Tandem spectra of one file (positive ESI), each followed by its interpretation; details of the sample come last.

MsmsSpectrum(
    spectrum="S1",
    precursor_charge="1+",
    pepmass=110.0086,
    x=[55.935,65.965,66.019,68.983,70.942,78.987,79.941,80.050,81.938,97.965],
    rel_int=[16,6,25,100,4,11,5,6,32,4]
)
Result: Likely inorganic or metal-containing ion.

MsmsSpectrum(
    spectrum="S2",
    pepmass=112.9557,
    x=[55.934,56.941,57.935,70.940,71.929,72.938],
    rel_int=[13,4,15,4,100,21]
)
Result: Likely inorganic or metal-containing ion.

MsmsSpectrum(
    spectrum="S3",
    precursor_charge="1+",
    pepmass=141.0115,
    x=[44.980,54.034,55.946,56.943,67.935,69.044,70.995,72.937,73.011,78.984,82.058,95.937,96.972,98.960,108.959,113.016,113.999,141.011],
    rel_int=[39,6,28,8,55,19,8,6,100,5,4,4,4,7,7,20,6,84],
    ion=["CHS+ loss of C4H4N2O","C3H4N+ loss of C2HNOS","","","","C3H5N2+ loss of C2OS","C3H3S+ loss of C2H2N2O","","C3H5S+ loss of C2N2O","","","","","","","","","precursor"]
)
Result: Ion formula probably C5H5N2OS+.

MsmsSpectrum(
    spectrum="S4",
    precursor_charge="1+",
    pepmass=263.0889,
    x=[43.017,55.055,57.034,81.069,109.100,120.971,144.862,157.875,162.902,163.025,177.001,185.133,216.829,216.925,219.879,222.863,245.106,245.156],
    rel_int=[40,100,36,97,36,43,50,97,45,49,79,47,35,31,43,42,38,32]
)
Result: Ion formula probably C12H16NaO5+. Some main peaks are unassigned, so the spectrum may be mixed.

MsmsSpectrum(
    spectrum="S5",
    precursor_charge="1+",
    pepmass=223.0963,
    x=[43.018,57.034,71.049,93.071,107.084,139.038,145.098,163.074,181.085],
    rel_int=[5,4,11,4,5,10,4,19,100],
    ion=["C2H3O+","C3H5O+","C4H7O+","","","","","","C10H13O3+ loss of C2H2O"]
)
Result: Ion formula probably C12H15O4+. This spectrum alone may not be enough to confirm it.
Chance of each structure for C12H16O5 [M+H-H2O]+: CMPF, CCCc1oc(CCC(=O)O)c(C(=O)O)c1C: 0.30; other: 0.70

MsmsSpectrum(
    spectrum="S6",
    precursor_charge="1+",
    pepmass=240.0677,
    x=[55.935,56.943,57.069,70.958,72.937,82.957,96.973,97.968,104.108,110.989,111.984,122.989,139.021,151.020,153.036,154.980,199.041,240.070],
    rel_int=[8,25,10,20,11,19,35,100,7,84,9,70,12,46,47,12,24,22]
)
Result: Probably not a sample metabolite as such: iron adduct ion, FeC10H18NO2+.

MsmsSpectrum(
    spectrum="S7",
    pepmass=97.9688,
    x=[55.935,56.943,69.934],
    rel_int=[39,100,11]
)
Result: Likely inorganic or metal-containing ion.

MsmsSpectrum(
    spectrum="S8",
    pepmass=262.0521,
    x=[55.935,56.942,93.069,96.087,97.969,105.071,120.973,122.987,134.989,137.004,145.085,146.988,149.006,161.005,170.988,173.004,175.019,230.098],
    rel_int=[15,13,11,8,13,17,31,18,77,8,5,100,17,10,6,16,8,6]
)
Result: Probably not a sample metabolite as such: iron adduct ion, FeC12H16NO2+.

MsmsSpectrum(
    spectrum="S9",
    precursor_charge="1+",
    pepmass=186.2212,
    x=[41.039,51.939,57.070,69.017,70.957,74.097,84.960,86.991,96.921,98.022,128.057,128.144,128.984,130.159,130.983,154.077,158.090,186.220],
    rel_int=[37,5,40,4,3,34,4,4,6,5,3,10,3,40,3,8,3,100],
    ion=["C3H5+","","C4H9+","","","C4H12N+","","","","","","C8H18N+ loss of C4H10","","C8H20N+ loss of C4H8","","","","precursor"]
)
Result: Ion formula probably C12H28N+. This spectrum alone may not be enough to confirm it.

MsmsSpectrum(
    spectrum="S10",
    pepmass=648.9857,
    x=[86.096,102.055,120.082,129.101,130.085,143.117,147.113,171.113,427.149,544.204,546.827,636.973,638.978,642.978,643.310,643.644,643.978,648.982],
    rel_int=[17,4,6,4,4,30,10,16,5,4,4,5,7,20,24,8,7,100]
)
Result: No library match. No confident formula. Low-mass fragments fit 171.113 C8H15N2O2+, 147.113 C6H15N2O2+, 102.055 C4H8NO2+, 86.096 C5H12N+.

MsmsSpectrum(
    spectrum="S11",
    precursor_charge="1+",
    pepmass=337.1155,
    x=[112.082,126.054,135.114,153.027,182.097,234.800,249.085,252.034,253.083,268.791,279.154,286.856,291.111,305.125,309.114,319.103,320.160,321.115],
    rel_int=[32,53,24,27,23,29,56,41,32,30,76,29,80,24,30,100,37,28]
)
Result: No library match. No confident formula. Losses from the precursor: H2O to 319.103, CH2O2 to 291.111.

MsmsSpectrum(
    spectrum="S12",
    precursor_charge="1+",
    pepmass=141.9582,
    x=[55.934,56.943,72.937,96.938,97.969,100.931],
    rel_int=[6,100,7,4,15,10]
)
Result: Likely inorganic or metal-containing ion.

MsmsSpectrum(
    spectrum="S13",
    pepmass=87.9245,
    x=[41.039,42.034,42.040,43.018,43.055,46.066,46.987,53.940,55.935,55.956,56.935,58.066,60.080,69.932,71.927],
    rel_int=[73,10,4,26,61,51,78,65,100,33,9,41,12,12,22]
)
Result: Likely inorganic or metal-containing ion.

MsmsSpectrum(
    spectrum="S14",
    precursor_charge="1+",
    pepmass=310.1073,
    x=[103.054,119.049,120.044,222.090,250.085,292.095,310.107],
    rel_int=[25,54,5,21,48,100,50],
    ion=["C8H7+","C8H7O+","C7H6NO+","","C16H12NO2+ loss of C2H4O2","C18H14NO3+ loss of H2O","precursor"]
)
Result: [M+H]+ of C18H15NO4; best candidate, uncertain: O=C(O)CCc1nc(-c2ccc(O)cc2)c(-c2ccccc2)o1. Class: Azoles.
Chance of each structure for C18H15NO4 [M+H]+: O=C(O)CCc1nc(-c2ccc(O)cc2)c(-c2ccccc2)o1: 0.54; O=C(O)CCc1nc(-c2ccccc2)c(-c2ccc(O)cc2)o1: 0.11; other: 0.35

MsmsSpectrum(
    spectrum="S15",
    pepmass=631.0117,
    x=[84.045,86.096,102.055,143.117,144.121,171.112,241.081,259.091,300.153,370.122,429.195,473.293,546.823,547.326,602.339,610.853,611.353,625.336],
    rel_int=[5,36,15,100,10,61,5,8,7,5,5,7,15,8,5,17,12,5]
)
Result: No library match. No confident formula. Low-mass fragments fit 143.117 C7H15N2O+, 102.055 C4H8NO2+, 86.096 C5H12N+.

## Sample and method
Species: Homo sapiens
Instrument: 6545 Q-TOF LC/MS
Study: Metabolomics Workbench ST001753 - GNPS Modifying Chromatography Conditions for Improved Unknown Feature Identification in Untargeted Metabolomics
Tags: GNPS
